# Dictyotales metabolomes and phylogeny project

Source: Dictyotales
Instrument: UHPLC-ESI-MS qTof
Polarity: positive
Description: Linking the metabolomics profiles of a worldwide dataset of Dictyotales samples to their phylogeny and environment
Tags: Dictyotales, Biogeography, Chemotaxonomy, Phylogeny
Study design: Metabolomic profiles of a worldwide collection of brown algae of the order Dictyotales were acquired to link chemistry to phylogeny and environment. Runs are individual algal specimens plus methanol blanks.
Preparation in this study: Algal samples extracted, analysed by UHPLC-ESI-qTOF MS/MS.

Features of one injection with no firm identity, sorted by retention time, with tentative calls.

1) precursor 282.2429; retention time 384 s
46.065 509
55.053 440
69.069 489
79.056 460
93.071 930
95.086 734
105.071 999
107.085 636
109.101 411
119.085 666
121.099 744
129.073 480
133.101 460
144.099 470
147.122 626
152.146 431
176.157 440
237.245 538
Low-mass fragments fit 109.101 C8H13+, 107.085 C8H11+, 95.086 C7H11+, 69.069 C5H9+, 46.065 C2H8N+. No confident formula. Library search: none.

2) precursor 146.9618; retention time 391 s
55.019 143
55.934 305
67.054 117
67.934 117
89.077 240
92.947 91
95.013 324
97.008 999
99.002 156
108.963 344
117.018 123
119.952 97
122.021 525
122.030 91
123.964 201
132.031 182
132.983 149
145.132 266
No confident formula. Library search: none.

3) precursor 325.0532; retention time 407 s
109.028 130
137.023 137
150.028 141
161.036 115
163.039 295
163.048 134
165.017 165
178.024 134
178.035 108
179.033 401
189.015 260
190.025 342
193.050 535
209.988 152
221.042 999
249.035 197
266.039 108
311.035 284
No confident formula. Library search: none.

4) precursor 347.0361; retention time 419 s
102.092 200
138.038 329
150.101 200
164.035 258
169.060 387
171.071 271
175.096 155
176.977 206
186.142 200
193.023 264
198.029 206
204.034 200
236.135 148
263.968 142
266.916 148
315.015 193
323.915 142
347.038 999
Low-mass fragments fit 102.092 C5H12NO+. Candidate ion formulas, none certain: C12H15N2O6S2+ (score 0.29, explains 56%). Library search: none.

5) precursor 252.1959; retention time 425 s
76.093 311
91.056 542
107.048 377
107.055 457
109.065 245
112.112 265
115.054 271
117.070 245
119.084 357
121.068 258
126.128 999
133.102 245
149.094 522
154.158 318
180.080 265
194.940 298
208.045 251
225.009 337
Best ion formula, uncertain: C15H26NO2+. Much of the strong signal is not assigned to this ion.

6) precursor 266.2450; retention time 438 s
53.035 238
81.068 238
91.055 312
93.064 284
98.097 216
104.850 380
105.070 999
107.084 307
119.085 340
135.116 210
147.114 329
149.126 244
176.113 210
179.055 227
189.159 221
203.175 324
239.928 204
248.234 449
No confident formula. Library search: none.

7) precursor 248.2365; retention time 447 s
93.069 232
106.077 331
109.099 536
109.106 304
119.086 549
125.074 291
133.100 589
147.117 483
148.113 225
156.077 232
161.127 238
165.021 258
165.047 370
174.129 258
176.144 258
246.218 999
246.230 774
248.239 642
Best ion formula, uncertain: C17H30N+. Much of the strong signal is not assigned to this ion.

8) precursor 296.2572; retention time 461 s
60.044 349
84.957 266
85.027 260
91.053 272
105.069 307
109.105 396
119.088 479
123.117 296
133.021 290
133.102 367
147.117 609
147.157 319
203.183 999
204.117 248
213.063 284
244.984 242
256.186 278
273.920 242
Best ion formula, uncertain: C18H34NO2+. Much of the strong signal is not assigned to this ion.

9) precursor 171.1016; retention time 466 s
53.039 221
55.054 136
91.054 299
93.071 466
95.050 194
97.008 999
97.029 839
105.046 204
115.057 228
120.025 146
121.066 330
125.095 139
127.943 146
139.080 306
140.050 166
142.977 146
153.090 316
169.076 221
Likely formula C9H14O3 ([M+H]+, ion C9H15O3+).

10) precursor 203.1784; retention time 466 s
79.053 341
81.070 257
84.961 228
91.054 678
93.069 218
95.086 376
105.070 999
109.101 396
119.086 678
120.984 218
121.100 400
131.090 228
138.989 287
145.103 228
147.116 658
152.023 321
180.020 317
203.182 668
Mass differences fit C4H8 to 147.116. Candidate ion formulas, none certain: C15H23+ (score 0.62, explains 57%). Assuming C15H23+: fragment formulas: 147.116 C11H15+, 121.100 C9H13+, 119.086 C9H11+, 109.101 C8H13+, 105.070 C8H9+, 95.086 C7H11+, 93.069 C7H9+, 91.054 C7H7+, 81.070 C6H9+. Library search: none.

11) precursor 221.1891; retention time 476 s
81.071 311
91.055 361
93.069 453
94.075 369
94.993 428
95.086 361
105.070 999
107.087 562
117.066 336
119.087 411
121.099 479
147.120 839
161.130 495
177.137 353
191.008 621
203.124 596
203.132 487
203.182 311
The ion is C15H25O+. Much of the strong signal is not assigned to this ion.

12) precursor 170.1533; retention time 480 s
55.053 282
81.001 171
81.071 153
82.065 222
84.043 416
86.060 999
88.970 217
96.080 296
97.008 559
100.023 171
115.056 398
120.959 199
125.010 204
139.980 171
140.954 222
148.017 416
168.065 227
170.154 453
The ion is C10H20NO+. Much of the strong signal is not assigned to this ion.

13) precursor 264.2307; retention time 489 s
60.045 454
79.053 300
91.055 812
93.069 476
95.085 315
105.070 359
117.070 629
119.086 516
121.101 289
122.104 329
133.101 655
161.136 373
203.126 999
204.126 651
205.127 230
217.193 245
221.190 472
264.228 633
Low-mass fragments fit 133.101 C10H13+, 121.101 C9H13+, 105.070 C8H9+, 95.085 C7H11+, 93.069 C7H9+, 60.045 C2H6NO+. No confident formula. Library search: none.

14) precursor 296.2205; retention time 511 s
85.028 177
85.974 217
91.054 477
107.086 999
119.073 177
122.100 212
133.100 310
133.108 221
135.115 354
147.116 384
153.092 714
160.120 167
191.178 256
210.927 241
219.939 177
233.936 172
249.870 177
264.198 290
Best ion formula, uncertain: C17H30NO3+.

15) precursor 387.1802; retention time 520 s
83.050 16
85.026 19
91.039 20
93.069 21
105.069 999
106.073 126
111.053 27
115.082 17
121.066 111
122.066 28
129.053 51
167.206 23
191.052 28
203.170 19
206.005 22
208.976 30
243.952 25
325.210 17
Best ion formula, uncertain: C22H27O6+. A better scan would help confirm this.
Structure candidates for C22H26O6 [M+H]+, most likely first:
  Cc1ccc(C2OC3COC(c4ccc(C)cc4)OC3C(C(O)CO)O2)cc1: 0.27
  Cc1cccc(C2OC3COC(c4cccc(C)c4)OC3C(C(O)CO)O2)c1: 0.05
  not listed: 0.68
Peak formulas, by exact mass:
  105.069 = C8H9+
  121.066 = C8H9O+

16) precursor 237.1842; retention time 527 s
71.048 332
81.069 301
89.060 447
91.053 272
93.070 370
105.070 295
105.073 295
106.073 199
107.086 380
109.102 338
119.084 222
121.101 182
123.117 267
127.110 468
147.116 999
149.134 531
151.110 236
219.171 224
The ion is C15H25O2+. A better scan would help confirm this.

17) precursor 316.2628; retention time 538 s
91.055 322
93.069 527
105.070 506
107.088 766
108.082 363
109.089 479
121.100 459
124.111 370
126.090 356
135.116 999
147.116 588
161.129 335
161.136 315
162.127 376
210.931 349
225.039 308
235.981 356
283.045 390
Low-mass fragments fit 162.127 C11H16N+, 147.116 C11H15+, 105.070 C8H9+, 91.055 C7H7+. Often a marker: 91.055 (benzyl or tropylium); isomers are possible. No confident formula. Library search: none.

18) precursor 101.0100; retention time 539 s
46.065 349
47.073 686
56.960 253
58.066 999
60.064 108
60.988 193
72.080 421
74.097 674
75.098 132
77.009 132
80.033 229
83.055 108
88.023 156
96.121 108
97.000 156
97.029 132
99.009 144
No confident formula. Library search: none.

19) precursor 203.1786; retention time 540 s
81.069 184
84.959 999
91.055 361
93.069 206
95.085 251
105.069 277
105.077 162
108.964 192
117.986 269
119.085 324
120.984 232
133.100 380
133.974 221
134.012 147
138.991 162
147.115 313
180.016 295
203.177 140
Best ion formula, uncertain: C15H23+. Much of the strong signal is not assigned to this ion.

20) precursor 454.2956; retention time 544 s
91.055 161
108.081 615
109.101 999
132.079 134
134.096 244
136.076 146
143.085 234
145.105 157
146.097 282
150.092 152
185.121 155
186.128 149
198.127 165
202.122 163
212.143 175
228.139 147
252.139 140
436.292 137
Low-mass fragments fit 150.092 C9H12NO+, 146.097 C10H12N+, 143.085 C11H11+, 136.076 C8H10NO+, 134.096 C9H12N+, 109.101 C8H13+, 108.081 C7H10N+, 91.055 C7H7+. Often a marker: 91.055 (benzyl or tropylium); isomers are possible. Candidate ion formulas, none certain: C28H40NO4+ (score 0.41, explains 88%). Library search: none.

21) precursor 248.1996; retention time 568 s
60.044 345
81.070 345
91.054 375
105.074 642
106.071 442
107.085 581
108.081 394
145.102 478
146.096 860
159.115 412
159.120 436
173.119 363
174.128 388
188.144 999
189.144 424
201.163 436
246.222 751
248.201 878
The ion is C16H26NO+.

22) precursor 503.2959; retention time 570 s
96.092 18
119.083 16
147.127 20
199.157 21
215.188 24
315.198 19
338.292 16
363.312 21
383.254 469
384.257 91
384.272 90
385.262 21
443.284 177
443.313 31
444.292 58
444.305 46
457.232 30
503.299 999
The ion is C27H44NaO7+. A better scan would help confirm this.
Peak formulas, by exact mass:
  383.254 = C23H36NaO3+ loss of C4H8O4
  503.299 = precursor

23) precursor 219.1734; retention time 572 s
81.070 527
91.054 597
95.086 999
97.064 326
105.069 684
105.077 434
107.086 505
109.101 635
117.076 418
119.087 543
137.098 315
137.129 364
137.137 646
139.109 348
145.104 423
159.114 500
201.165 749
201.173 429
The ion is C15H23O+. Much of the strong signal is not assigned to this ion.

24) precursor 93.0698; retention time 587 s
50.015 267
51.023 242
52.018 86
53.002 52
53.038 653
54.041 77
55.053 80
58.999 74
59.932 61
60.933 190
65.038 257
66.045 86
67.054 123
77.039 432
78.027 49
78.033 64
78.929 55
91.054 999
The ion is C7H9+.
Peak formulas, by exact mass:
  50.015 = C4H2+•
  51.023 = C4H3+ loss of C3H6
  53.038 = C4H5+ loss of C3H4
  65.038 = C5H5+ loss of C2H4
  67.054 = C5H7+ loss of C2H2
  77.039 = C6H5+ loss of CH4

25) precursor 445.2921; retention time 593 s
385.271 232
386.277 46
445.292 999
Likely formula C25H42O5 ([M+Na]+, ion C25H42NaO5+). A better scan would help confirm this.
Peak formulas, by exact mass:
  385.271 = C23H38NaO3+ loss of C2H4O2
  445.292 = precursor
